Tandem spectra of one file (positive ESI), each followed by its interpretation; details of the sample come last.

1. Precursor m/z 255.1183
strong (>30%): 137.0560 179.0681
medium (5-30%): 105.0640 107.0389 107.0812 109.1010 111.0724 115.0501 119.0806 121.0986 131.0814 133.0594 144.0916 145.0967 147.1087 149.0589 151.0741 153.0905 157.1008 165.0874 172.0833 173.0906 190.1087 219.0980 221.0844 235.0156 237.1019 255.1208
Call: Mass differences fit 2 H2O to 219.0980. Low-mass fragments fit 157.1008 C12H13+, 145.0967 C6H13N2O2+, 131.0814 C5H11N2O2+, 119.0806 C4H11N2O2+, 109.1010 C8H13+, 107.0812 C3H11N2O2+. No confident formula. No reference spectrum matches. RT = 2.6 min

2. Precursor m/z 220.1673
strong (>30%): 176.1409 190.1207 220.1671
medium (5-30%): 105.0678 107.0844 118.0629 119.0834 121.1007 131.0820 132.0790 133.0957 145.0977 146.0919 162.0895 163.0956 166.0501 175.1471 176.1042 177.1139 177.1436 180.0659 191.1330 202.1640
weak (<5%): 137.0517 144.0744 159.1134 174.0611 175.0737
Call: Low-mass fragments fit 121.1007 C9H13+. No confident formula. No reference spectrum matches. RT = 3.3 min

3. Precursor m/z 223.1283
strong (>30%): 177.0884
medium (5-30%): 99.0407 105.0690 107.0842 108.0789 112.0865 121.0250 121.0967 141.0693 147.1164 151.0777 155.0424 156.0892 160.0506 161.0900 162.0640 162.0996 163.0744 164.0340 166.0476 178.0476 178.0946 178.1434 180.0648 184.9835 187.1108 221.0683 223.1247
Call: Low-mass fragments fit 121.0967 C4H13N2O2+, 112.0865 C5H10N3+. No confident formula. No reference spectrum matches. RT = 3.3 min

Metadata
Organism or sample type: Atta texana
Mass spectrometer: maXis
Setting: fungus garden layer A
Method: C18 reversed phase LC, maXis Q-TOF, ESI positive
Extract: dichloromethane-methanol (2:1)
Material: fungus garden
Dataset: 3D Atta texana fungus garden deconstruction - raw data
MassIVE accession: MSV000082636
